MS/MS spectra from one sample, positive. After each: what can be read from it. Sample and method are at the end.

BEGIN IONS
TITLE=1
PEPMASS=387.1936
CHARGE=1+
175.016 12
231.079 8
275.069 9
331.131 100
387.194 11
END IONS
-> Mass differences fit C4H8 to 331.131. Ranked ion formulas (unconfirmed): C19H32O6P+ (100% of fragment height); C24H28NaO3+ (100% of fragment height). If C19H32O6P+: fragments: 331.131 C15H24O6P+, 275.069 C11H16O6P+, 231.079 C10H16O4P+, 175.016 C6H8O4P+. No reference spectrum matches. RT 4.0 min.

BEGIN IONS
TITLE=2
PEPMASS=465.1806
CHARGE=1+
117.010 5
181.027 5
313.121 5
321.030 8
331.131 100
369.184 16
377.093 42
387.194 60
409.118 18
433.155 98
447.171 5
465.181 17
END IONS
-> Mass differences fit CH4O to 433.155, C4H8 to 409.118. Ranked ion formulas (unconfirmed): C20H35O8P2+ (100% of fragment height). The first would be C20H34O8P2 as [M+H]+. If C20H35O8P2+: assigned ions: 447.171 C20H33O7P2+, 433.155 C19H31O7P2+, 409.118 C16H27O8P2+, 377.093 C15H23O7P2+, 369.184 C19H30O5P+, 321.030 C11H15O7P2+, 313.121 C15H22O5P+, 181.027 C5H10O5P+. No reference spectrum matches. RT 4.1 min.

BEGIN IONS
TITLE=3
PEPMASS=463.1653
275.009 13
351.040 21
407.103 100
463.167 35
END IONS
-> Mass differences fit C4H8 to 407.103. Ranked ion formulas (unconfirmed): C21H27N4O6S+ (100% of fragment height); C29H23N2O4+ (95% of fragment height). The first would be C21H26N4O6S as [M+H]+. If C21H27N4O6S+: peaks explained: 407.103 C17H19N4O6S+, 351.040 C13H11N4O6S+, 275.009 C7H7N4O6S+. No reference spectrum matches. RT 4.1 min.

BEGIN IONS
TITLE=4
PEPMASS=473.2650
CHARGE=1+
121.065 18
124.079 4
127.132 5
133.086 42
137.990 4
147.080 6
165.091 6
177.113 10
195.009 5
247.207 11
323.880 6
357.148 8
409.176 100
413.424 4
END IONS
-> By mass alone: 165.091 C10H13O2+, 133.086 C6H13O3+, 121.065 C8H9O+. Possible markers: 133.086 (polyethylene glycol unit). Formula: undetermined. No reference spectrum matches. RT 4.1 min.

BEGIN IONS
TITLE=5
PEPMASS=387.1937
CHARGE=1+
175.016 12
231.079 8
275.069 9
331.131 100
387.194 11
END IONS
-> Mass differences fit C4H8 to 331.131. Ranked ion formulas (unconfirmed): C19H32O6P+ (100% of fragment height); C24H28NaO3+ (100% of fragment height). If C19H32O6P+: fragment formulas: 331.131 C15H24O6P+, 275.069 C11H16O6P+, 231.079 C10H16O4P+, 175.016 C6H8O4P+. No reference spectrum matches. RT 4.1 min.

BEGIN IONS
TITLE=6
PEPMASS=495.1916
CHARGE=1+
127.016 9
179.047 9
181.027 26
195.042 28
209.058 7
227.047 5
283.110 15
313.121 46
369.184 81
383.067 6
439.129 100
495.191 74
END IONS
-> Mass differences fit C4H8 to 439.129. Ranked ion formulas (unconfirmed): C21H37O9P2+ (100% of fragment height). The first would be C21H36O9P2 as [M+H]+. If C21H37O9P2+: peaks explained: 439.129 C17H29O9P2+, 383.067 C13H21O9P2+, 369.184 C19H30O5P+, 313.121 C15H22O5P+, 283.110 C14H20O4P+, 227.047 C10H12O4P+, 209.058 C7H14O5P+, 195.042 C6H12O5P+, 181.027 C5H10O5P+, 179.047 C6H12O4P+, 127.016 C2H8O4P+. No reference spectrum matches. RT 4.2 min.

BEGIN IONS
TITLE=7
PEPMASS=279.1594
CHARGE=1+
109.101 5 C8H13+ (C8H10O4 lost)
137.096 5 C9H13O+ (C7H10O3 lost)
149.024 100 C8H5O3+ (C8H18O lost)
221.115 4
261.184 6
261.219 5
279.157 27 precursor
END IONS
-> Ion C16H23O4+, likely [M+H]+ of C16H22O4; structure open. RT 4.2 min.
Possible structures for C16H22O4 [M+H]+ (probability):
- Dibutyl phthalate, CCCCOC(=O)c1ccccc1C(=O)OCCCC (30%)
- Diisobutyl phthalate, CC(C)COC(=O)c1ccccc1C(=O)OCC(C)C (7%)
- MEHP, CCCCC(CC)COC(=O)c1ccccc1C(=O)O (5%)
- other (58%)

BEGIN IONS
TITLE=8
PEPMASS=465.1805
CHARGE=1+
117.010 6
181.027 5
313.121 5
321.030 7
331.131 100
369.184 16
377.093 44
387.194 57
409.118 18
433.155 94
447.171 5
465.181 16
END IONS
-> Mass differences fit CH4O to 433.155, C4H8 to 409.118. Ranked ion formulas (unconfirmed): C20H35O8P2+ (100% of fragment height). The first would be C20H34O8P2 as [M+H]+. If C20H35O8P2+: fragments: 447.171 C20H33O7P2+, 433.155 C19H31O7P2+, 409.118 C16H27O8P2+, 377.093 C15H23O7P2+, 369.184 C19H30O5P+, 321.030 C11H15O7P2+, 313.121 C15H22O5P+, 181.027 C5H10O5P+. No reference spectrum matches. RT 4.2 min.

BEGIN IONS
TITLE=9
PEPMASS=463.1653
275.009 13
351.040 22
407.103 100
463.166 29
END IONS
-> Mass differences fit C4H8 to 407.103. Ranked ion formulas (unconfirmed): C29H23N2O4+ (95% of fragment height). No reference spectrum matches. RT 4.2 min.

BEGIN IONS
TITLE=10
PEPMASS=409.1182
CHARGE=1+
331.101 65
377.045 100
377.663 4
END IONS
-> Reads as metal adduct ion. This scan alone may not settle the call. RT 4.3 min.

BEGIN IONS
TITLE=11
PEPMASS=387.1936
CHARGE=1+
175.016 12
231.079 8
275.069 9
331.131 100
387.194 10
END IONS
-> Mass differences fit C4H8 to 331.131. Ranked ion formulas (unconfirmed): C19H32O6P+ (100% of fragment height); C24H28NaO3+ (100% of fragment height). If C19H32O6P+: main product ions: 331.131 C15H24O6P+, 275.069 C11H16O6P+, 231.079 C10H16O4P+, 175.016 C6H8O4P+. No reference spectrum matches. RT 4.3 min.

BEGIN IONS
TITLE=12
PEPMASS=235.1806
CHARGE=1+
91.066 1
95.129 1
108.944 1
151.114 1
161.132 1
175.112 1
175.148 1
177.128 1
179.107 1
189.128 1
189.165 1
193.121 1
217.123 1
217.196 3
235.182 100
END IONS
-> Tentative composition C14H23N2O+. This scan alone may not settle the call. RT 4.4 min.

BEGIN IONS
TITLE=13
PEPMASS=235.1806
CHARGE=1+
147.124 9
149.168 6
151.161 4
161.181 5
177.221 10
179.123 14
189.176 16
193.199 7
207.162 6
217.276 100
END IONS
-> Tentative composition C14H23N2O+. This scan alone may not settle the call. Some main peaks are unassigned, so the spectrum may be mixed. RT 4.4 min.

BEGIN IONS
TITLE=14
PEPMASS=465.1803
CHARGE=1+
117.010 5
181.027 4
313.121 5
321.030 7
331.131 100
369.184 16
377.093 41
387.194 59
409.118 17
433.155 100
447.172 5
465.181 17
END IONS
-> Mass differences fit CH4O to 433.155, C4H8 to 409.118. Ranked ion formulas (unconfirmed): C20H35O8P2+ (100% of fragment height). The first would be C20H34O8P2 as [M+H]+. If C20H35O8P2+: fragments: 447.172 C20H33O7P2+, 433.155 C19H31O7P2+, 409.118 C16H27O8P2+, 377.093 C15H23O7P2+, 369.184 C19H30O5P+, 321.030 C11H15O7P2+, 313.121 C15H22O5P+, 181.027 C5H10O5P+. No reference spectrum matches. RT 4.4 min.

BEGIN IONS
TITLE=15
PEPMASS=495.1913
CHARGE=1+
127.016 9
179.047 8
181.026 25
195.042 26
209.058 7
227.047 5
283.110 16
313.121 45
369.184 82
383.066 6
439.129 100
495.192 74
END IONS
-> Mass differences fit C4H8 to 439.129. Ranked ion formulas (unconfirmed): C21H37O9P2+ (100% of fragment height). The first would be C21H36O9P2 as [M+H]+. If C21H37O9P2+: peaks explained: 439.129 C17H29O9P2+, 383.066 C13H21O9P2+, 369.184 C19H30O5P+, 313.121 C15H22O5P+, 283.110 C14H20O4P+, 227.047 C10H12O4P+, 209.058 C7H14O5P+, 195.042 C6H12O5P+, 181.026 C5H10O5P+, 179.047 C6H12O4P+, 127.016 C2H8O4P+. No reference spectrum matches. RT 4.5 min.

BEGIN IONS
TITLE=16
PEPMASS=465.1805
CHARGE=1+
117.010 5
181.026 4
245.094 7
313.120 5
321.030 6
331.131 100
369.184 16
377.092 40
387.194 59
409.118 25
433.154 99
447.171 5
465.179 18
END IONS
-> Mass differences fit CH4O to 433.154, C4H8 to 409.118. Ranked ion formulas (unconfirmed): C20H35O8P2+ (100% of fragment height). The first would be C20H34O8P2 as [M+H]+. If C20H35O8P2+: fragment formulas: 447.171 C20H33O7P2+, 433.154 C19H31O7P2+, 409.118 C16H27O8P2+, 377.092 C15H23O7P2+, 369.184 C19H30O5P+, 321.030 C11H15O7P2+, 313.120 C15H22O5P+, 245.094 C11H18O4P+, 181.026 C5H10O5P+. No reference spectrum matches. RT 4.6 min.

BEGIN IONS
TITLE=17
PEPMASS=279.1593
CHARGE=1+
95.085 6 C7H11+ (C9H12O4 lost)
109.102 4 C8H13+ (C8H10O4 lost)
137.097 5 C9H13O+ (C7H10O3 lost)
149.024 100 C8H5O3+ (C8H18O lost)
151.112 4 C10H15O+ (C6H8O3 lost)
162.041 7
221.117 5 C13H17O3+ (C3H6O lost)
223.075 4
261.184 5
261.221 5
279.156 22
END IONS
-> Ion C16H23O4+, likely [M+H]+ of C16H22O4; structure open. RT 4.6 min.
Possible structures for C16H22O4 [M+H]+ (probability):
- Dibutyl phthalate, CCCCOC(=O)c1ccccc1C(=O)OCCCC (30%)
- Diisobutyl phthalate, CC(C)COC(=O)c1ccccc1C(=O)OCC(C)C (7%)
- MEHP, CCCCC(CC)COC(=O)c1ccccc1C(=O)O (5%)
- other (58%)

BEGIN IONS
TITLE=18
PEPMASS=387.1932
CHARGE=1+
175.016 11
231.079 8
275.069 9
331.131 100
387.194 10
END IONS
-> Mass differences fit C4H8 to 331.131. Ranked ion formulas (unconfirmed): C19H32O6P+ (100% of fragment height). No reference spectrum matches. RT 4.6 min.

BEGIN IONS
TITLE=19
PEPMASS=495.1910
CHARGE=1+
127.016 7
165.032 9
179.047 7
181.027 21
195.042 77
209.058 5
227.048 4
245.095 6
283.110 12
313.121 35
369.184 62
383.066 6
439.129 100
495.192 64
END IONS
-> Mass differences fit C4H8 to 439.129. Ranked ion formulas (unconfirmed): C21H37O9P2+ (100% of fragment height). The first would be C21H36O9P2 as [M+H]+. If C21H37O9P2+: peaks explained: 439.129 C17H29O9P2+, 383.066 C13H21O9P2+, 369.184 C19H30O5P+, 313.121 C15H22O5P+, 283.110 C14H20O4P+, 245.095 C11H18O4P+, 227.048 C10H12O4P+, 209.058 C7H14O5P+, 195.042 C6H12O5P+, 181.027 C5H10O5P+, 179.047 C6H12O4P+, 165.032 C5H10O4P+, 127.016 C2H8O4P+. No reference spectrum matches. RT 4.6 min.

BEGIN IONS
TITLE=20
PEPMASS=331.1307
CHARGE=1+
101.060 5 C5H9O2+
175.016 64 C6H8O4P+ (C9H16O2 lost)
227.047 6 C10H12O4P+ (C5H12O2 lost)
231.079 19 C10H16O4P+ (C5H8O2 lost)
275.069 19 C11H16O6P+ (C4H8 lost)
331.131 100 precursor
END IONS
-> Tentative composition C15H24O6P+. RT 4.7 min.
Possible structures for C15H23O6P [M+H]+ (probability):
- CCCCOP(=O)(OCC1(CO)COC1)Oc1ccccc1 (in silico) (15%)
- other (85%)

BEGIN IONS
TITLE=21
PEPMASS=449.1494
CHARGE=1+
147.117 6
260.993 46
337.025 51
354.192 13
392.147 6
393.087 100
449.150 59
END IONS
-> Mass differences fit C4H8 to 393.087. By mass alone: 147.117 C11H15+. Formula: undetermined. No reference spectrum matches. RT 4.7 min.

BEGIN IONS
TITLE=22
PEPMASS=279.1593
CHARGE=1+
95.085 5 C7H11+ (C9H12O4 lost)
109.102 8 C8H13+ (C8H10O4 lost)
123.117 5 C9H15+ (C7H8O4 lost)
137.096 8 C9H13O+ (C7H10O3 lost)
149.024 100 C8H5O3+ (C8H18O lost)
223.076 10
251.071 6
261.185 6
261.222 8
279.156 13 precursor
END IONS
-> Ion C16H23O4+, likely [M+H]+ of C16H22O4; structure open. RT 4.7 min.
Possible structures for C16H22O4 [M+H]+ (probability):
- Dibutyl phthalate, CCCCOC(=O)c1ccccc1C(=O)OCCCC (30%)
- Diisobutyl phthalate, CC(C)COC(=O)c1ccccc1C(=O)OCC(C)C (7%)
- MEHP, CCCCC(CC)COC(=O)c1ccccc1C(=O)O (5%)
- other (58%)

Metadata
Source: Homo sapiens
Instrument: LTQ Velos ETD
This injection: method: lipidomics LC-MS/MS positive mode; clinical group: reference population (no known metabolic disease); material: cerebrospinal fluid
Dataset: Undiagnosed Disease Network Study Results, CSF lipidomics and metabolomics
